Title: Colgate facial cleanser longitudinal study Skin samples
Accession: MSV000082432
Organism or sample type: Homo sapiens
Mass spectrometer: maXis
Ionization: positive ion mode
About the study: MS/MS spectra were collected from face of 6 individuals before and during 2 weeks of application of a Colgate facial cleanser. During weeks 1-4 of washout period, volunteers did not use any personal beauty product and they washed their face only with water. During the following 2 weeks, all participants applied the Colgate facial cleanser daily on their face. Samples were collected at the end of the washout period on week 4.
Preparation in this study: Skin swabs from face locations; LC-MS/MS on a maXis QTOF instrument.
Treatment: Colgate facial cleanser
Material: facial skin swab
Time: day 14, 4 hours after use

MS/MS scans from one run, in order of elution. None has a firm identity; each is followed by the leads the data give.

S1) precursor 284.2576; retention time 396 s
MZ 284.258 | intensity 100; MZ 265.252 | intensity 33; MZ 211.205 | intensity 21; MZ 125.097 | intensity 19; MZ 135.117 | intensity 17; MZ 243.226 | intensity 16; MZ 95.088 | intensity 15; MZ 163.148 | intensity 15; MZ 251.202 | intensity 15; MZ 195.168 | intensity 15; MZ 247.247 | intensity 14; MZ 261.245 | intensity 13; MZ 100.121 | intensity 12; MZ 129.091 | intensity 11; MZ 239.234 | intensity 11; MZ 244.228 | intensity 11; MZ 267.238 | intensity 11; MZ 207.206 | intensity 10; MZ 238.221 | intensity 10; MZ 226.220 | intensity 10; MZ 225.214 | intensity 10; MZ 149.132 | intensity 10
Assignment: The ion is C17H34NO2+. Much of the strong signal is not assigned to this ion.

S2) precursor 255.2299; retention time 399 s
MZ 215.202 | intensity 100 | ann C13H27O2+ loss of C3H4; MZ 197.189 | intensity 59 | ann C13H25O+ loss of C3H6O; MZ 255.229 | intensity 33 | ann C16H31O2+ (precursor); MZ 103.076 | intensity 23 | ann C5H11O2+ loss of C11H20; MZ 233.204 | intensity 22; MZ 123.115 | intensity 15; MZ 237.231 | intensity 14; MZ 164.149 | intensity 12; MZ 107.086 | intensity 11 | ann C8H11+ loss of C8H20O2; MZ 199.168 | intensity 9 | ann C12H23O2+ loss of C4H8; MZ 169.098 | intensity 9; MZ 97.101 | intensity 9 | ann C7H13+ loss of C9H18O2; MZ 209.193 | intensity 9; MZ 219.160 | intensity 9; MZ 219.217 | intensity 9; MZ 135.117 | intensity 8 | ann C10H15+ loss of C6H16O2; MZ 173.151 | intensity 8; MZ 109.098 | intensity 7; MZ 187.990 | intensity 7; MZ 179.183 | intensity 7; MZ 238.224 | intensity 7; MZ 99.114 | intensity 6
Assignment: Best ion formula, uncertain: C16H31O2+. Estimated probability 0.69.

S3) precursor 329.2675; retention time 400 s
MZ 237.220 | intensity 100 | ann C16H29O+ loss of C3H8O3; MZ 311.256 | intensity 60 | ann C19H35O3+ loss of H2O; MZ 219.210 | intensity 35 | ann C16H27+ loss of C3H10O4; MZ 329.268 | intensity 26 | ann C19H37O4+ (precursor); MZ 255.231 | intensity 24 | ann C16H31O2+ loss of C3H6O2; MZ 238.223 | intensity 20; MZ 312.261 | intensity 9; MZ 220.213 | intensity 8; MZ 121.101 | intensity 8 | ann C9H13+; MZ 135.117 | intensity 6 | ann C10H15+ loss of C9H22O4; MZ 123.117 | intensity 6 | ann C9H15+; MZ 109.101 | intensity 6 | ann C8H13+; MZ 95.086 | intensity 5 | ann C7H11+; MZ 256.232 | intensity 4; MZ 97.102 | intensity 4 | ann C7H13+; MZ 149.130 | intensity 4; MZ 107.086 | intensity 3; MZ 163.146 | intensity 3; MZ 137.134 | intensity 3; MZ 83.087 | intensity 3; MZ 115.113 | intensity 2; MZ 111.080 | intensity 2
Assignment: Probably MG 16:1, C19H36O4, as [M+H]+. Estimated probability 0.78.

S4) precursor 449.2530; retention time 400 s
MZ 369.297 | intensity 100 | ann C20H42NaO4+ loss of SO3; MZ 370.300 | intensity 21; MZ 449.254 | intensity 17 | ann C20H42NaO7S+ (precursor); MZ 133.086 | intensity 4 | ann C6H13O3+
Assignment: [M+Na]+ of C20H42O7S; probably 2-[2-(2-tetradecoxyethoxy)ethoxy]ethyl hydrogen sulfate, CCCCCCCCCCCCCCOCCOCCOCCOS(=O)(=O)O or a near isomer. Class: Organic sulfuric acids and derivatives. Estimated probability 0.79.
Possible structures for C20H42O7S [M+Na]+ (probability): 2-[2-(2-tetradecoxyethoxy)ethoxy]ethyl hydrogen sulfate, CCCCCCCCCCCCCCOCCOCCOCCOS(=O)(=O)O 79% | not listed 21%

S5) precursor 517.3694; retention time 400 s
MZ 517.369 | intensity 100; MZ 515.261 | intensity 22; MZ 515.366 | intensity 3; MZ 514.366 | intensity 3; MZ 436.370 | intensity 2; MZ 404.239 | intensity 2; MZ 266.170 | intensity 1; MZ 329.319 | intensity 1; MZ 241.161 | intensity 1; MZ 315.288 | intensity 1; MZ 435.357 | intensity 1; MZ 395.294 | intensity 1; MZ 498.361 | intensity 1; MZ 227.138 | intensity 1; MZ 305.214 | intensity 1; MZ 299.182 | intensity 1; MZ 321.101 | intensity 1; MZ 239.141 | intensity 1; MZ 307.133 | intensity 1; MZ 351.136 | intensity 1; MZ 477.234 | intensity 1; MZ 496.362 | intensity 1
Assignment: The ion is C26H54NaO8+. Another ion of the same compound would help confirm this.

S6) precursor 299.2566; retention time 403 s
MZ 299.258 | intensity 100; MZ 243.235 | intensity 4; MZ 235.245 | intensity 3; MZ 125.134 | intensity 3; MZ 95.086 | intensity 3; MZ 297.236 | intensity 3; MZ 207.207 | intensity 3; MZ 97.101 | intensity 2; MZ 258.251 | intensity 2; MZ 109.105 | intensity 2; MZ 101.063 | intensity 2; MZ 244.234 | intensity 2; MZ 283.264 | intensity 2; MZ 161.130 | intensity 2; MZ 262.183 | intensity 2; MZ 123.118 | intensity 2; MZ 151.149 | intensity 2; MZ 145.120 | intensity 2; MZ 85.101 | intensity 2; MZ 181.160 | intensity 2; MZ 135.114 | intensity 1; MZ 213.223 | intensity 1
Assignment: Best ion formula, uncertain: C18H35O3+.

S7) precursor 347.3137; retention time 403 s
MZ 151.096 | intensity 100 | ann C6H15O4+ loss of C14H28; MZ 347.314 | intensity 56 | ann C20H43O4+ (precursor); MZ 133.086 | intensity 29; MZ 89.061 | intensity 15; MZ 219.210 | intensity 10; MZ 237.219 | intensity 9; MZ 329.271 | intensity 8; MZ 163.150 | intensity 7; MZ 311.256 | intensity 6; MZ 255.227 | intensity 5; MZ 90.064 | intensity 4; MZ 311.183 | intensity 4; MZ 239.226 | intensity 4; MZ 285.273 | intensity 4; MZ 99.116 | intensity 4; MZ 127.145 | intensity 3; MZ 112.120 | intensity 3; MZ 220.218 | intensity 3; MZ 313.268 | intensity 3; MZ 201.131 | intensity 3; MZ 313.235 | intensity 3; MZ 330.271 | intensity 3
Assignment: C20H43O4+; most likely C20H42O4 as [M+H]+. No structure assigned. This scan alone may not settle the call. Estimated probability 0.88.
Possible structures for C20H42O4 [M+H]+ (probability): 2-[2-(2-tetradecoxyethoxy)ethoxy]ethanol, CCCCCCCCCCCCCCOCCOCCOCCO 31% | 1-[2-[2-(2-hexoxyethoxy)ethoxy]ethoxy]octane, CCCCCCCCOCCOCCOCCOCCCCCC 5% | 2-[2-(2-tetradecan-5-yloxyethoxy)ethoxy]ethanol, CCCCCCCCCC(CCCC)OCCOCCOCCO 3% | 2-[2-(2-tetradecan-7-yloxyethoxy)ethoxy]ethanol, CCCCCCCC(CCCCCC)OCCOCCOCCO 3% | not listed 58%

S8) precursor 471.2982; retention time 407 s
MZ 391.341 | intensity 100 | ann C22H47O5+ loss of SO3; MZ 392.344 | intensity 28; MZ 195.123 | intensity 23 | ann C8H19O5+; MZ 133.085 | intensity 7 | ann C6H13O3+; MZ 393.347 | intensity 4; MZ 177.112 | intensity 3; MZ 89.059 | intensity 2; MZ 196.128 | intensity 2
Assignment: [M+H]+ of C22H46O8S; probably CCCCCCCCCCCCCCOCCOCCOCCOCCOS(=O)(=O)O or a near isomer. Class: Organic sulfuric acids and derivatives. Estimated probability 0.72.
Possible structures for C22H46O8S [M+H]+ (probability): CCCCCCCCCCCCCCOCCOCCOCCOCCOS(=O)(=O)O 72% | not listed 28%

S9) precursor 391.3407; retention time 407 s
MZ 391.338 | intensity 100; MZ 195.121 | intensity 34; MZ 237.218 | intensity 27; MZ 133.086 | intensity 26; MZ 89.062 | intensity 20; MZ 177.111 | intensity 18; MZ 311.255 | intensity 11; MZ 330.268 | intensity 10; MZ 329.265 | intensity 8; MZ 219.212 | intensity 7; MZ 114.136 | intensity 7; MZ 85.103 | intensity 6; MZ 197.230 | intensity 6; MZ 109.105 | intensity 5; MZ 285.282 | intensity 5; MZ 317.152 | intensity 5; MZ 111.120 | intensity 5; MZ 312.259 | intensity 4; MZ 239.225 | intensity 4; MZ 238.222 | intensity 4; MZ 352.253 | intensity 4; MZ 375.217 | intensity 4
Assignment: Best ion formula, uncertain: C22H47O5+.

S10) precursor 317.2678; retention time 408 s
MZ 299.257 | intensity 100 | ann C18H35O3+ loss of H2O; MZ 225.220 | intensity 63 | ann C15H29O+ loss of C3H8O3; MZ 95.088 | intensity 22; MZ 300.266 | intensity 18; MZ 243.232 | intensity 17 | ann C15H31O2+ loss of C3H6O2; MZ 226.223 | intensity 14; MZ 207.212 | intensity 14; MZ 111.119 | intensity 10; MZ 109.100 | intensity 10 | ann C8H13+; MZ 317.271 | intensity 8 | ann C18H37O4+ (precursor); MZ 208.213 | intensity 5; MZ 97.100 | intensity 4 | ann C7H13+; MZ 301.263 | intensity 4; MZ 123.117 | intensity 4; MZ 151.147 | intensity 3; MZ 96.089 | intensity 3; MZ 110.103 | intensity 3; MZ 83.086 | intensity 2; MZ 137.132 | intensity 2; MZ 125.133 | intensity 2; MZ 244.236 | intensity 2
Assignment: Probably MG 15:0, C18H36O4, as [M+H]+. Estimated probability 0.81.

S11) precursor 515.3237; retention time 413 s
MZ 435.366 | intensity 100 | ann C24H51O6+ loss of SO3; MZ 436.370 | intensity 22; MZ 239.148 | intensity 17; MZ 133.086 | intensity 10 | ann C6H13O3+; MZ 177.110 | intensity 8; MZ 437.371 | intensity 6; MZ 513.353 | intensity 5; MZ 241.212 | intensity 3; MZ 223.201 | intensity 3; MZ 89.059 | intensity 3; MZ 241.154 | intensity 2
Assignment: [M+H]+ of C24H50O9S; a weak lead is CCCCCCCCCCCCCCOCCOCCOCCOCCOCCOS(=O)(=O)O or something close to it. Class: Organic sulfuric acids and derivatives. Estimated probability 0.62.
Possible structures for C24H50O9S [M+H]+ (probability): CCCCCCCCCCCCCCOCCOCCOCCOCCOCCOS(=O)(=O)O 62% | not listed 38%

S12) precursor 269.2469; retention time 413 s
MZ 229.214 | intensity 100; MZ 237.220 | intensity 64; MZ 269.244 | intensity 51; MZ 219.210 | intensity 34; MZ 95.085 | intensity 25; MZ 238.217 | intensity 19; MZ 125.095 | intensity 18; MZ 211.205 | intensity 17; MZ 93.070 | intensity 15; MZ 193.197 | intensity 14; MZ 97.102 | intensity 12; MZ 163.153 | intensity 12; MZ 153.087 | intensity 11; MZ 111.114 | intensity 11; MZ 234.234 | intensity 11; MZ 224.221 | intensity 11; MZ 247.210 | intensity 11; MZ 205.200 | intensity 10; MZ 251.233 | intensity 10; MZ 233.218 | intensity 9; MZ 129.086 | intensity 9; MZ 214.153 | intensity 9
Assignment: Losses from the precursor: CH4O to 237.220. Small ions: 97.102 C7H13+, 95.085 C7H11+.

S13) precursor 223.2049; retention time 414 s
MZ 223.205 | intensity 100 | ann C15H27O+ (precursor); MZ 205.195 | intensity 40 | ann C15H25+ loss of H2O; MZ 123.118 | intensity 12; MZ 107.085 | intensity 8 | ann C8H11+ loss of C7H16O; MZ 153.164 | intensity 6 | ann C11H21+ loss of C4H6O; MZ 127.106 | intensity 4; MZ 135.119 | intensity 3; MZ 163.132 | intensity 3; MZ 83.084 | intensity 3; MZ 109.099 | intensity 3; MZ 125.133 | intensity 3 | ann C9H17+ loss of C6H10O; MZ 141.935 | intensity 3; MZ 165.128 | intensity 3 | ann C11H17O+ loss of C4H10; MZ 121.103 | intensity 3; MZ 206.196 | intensity 2; MZ 203.955 | intensity 1
Assignment: C15H27O+; most likely C15H26O as [M+H]+. No structure assigned. Estimated probability 0.89.
Possible structures for C15H26O [M+H]+ (probability): Guaiol(-), CC1CCC(C(C)(C)O)CC2=C1CCC2C 43% | CC1=CCC2C(C)(C)CCCC2(C)C1(C)O 4% | 2,2,6,9-tetramethyl-octahydro-1H-2,4a-methanonapthalen-8-ol, CC12CCC3(C1)C(C)(C)CCCC3(C)C2O 3% | not listed 50%

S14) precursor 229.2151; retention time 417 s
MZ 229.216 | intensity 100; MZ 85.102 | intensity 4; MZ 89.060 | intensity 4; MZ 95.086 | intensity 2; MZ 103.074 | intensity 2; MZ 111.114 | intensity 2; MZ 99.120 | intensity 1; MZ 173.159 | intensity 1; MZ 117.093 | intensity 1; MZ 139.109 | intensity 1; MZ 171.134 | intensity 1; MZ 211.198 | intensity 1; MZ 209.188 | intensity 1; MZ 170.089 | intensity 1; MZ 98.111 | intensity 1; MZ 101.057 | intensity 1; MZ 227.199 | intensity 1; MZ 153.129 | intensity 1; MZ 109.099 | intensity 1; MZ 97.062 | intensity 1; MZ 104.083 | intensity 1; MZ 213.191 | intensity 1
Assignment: C14H29O2+; most likely C14H28O2 as [M+H]+. No structure assigned.

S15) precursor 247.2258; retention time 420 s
MZ 229.217 | intensity 100 | ann C14H29O2+ loss of H2O; MZ 124.086 | intensity 57; MZ 230.218 | intensity 13; MZ 165.109 | intensity 13; MZ 247.227 | intensity 11 | ann C14H31O3+ (precursor); MZ 211.204 | intensity 8 | ann C14H27O+ loss of 2 H2O; MZ 99.084 | intensity 8; MZ 208.095 | intensity 7; MZ 231.184 | intensity 6
Assignment: Best ion formula, uncertain: C14H31O3+. This scan alone may not settle the call. Estimated probability 0.87.
